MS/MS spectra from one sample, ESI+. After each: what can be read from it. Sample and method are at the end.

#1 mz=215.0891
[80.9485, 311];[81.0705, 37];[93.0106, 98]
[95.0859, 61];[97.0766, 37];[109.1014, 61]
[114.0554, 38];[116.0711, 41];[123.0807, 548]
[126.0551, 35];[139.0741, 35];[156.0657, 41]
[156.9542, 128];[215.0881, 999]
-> Small ions: 156.0657 C7H10NO3+, 97.0766 C5H9N2+. RT 0.9 min.

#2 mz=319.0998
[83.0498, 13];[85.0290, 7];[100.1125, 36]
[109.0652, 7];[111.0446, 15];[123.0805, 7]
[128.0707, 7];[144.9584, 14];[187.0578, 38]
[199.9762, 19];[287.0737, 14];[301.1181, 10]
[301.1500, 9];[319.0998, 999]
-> Mass differences fit CH4O to 287.0737, C5H8O4 to 187.0578. Small ions: 128.0707 C6H10NO2+, 111.0446 C6H7O2+, 109.0652 C7H9O+, 100.1125 C6H14N+, 85.0290 C4H5O2+, 83.0498 C5H7O+. RT 1.0 min.

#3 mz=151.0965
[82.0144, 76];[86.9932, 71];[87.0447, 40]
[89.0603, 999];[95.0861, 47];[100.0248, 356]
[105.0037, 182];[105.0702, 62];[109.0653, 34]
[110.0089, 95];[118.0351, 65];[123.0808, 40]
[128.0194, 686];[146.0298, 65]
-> [M+H]+ of C6H14O4, probably Triethylene glycol, OCCOCCOCCO. RT 1.0 min.

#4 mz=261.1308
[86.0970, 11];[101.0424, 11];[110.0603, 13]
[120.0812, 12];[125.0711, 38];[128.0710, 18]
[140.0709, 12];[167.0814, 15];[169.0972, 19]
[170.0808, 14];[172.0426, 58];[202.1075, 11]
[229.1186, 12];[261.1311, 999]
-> Small ions: 140.0709 C7H10NO2+, 128.0710 C6H10NO2+, 125.0711 C6H9N2O+, 120.0812 C8H10N+, 110.0603 C6H8NO+, 86.0970 C5H12N+. RT 1.0 min.

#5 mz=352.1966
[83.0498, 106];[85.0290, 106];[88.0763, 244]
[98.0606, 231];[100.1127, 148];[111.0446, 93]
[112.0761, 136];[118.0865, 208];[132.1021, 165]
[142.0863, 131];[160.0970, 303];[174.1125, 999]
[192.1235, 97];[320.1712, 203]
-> Mass differences fit CH4O to 320.1712. Formula candidates: C15H30NO8+ 0.88. If C15H30NO8+: fragments: 320.1712 C14H26NO7+, 192.1235 C8H18NO4+, 174.1125 C8H16NO3+, 160.0970 C7H14NO3+, 111.0446 C6H7O2+, 85.0290 C4H5O2+, 83.0498 C5H7O+. RT 1.0 min.

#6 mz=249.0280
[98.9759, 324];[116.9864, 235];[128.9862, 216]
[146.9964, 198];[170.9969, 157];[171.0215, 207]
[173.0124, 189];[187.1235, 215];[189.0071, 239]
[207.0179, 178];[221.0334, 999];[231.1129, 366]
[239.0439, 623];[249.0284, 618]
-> Reads as calcium adduct ion (CaC7H13O7+). (p = 0.84). RT 0.9 min.

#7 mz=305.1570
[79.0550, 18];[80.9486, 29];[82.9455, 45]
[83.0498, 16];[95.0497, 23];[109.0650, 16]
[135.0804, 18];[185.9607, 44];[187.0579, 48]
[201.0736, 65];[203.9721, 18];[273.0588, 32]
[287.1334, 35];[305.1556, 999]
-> Small ions: 109.0650 C7H9O+, 95.0497 C6H7O+, 83.0498 C5H7O+, 79.0550 C6H7+. RT 0.9 min.

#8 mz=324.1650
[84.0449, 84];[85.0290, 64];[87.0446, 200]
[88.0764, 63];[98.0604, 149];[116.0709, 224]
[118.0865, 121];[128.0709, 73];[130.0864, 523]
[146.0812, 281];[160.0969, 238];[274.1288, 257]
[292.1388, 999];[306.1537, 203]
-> Mass differences fit CH4O to 292.1388. Small ions: 160.0969 C7H14NO3+, 146.0812 C6H12NO3+, 130.0864 C6H12NO2+, 128.0709 C6H10NO2+, 118.0865 C5H12NO2+, 116.0709 C5H10NO2+, 98.0604 C5H8NO+, 88.0764 C4H10NO+, 87.0446 C4H7O2+, 85.0290 C4H5O2+, 84.0449 C4H6NO+. RT 0.9 min.

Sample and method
Source given for the study: environmental samples
Acquired on: Q Exactive
Run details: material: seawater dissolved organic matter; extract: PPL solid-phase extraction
Data set: Environmental Metabolomics from California Redtide April/May 2020
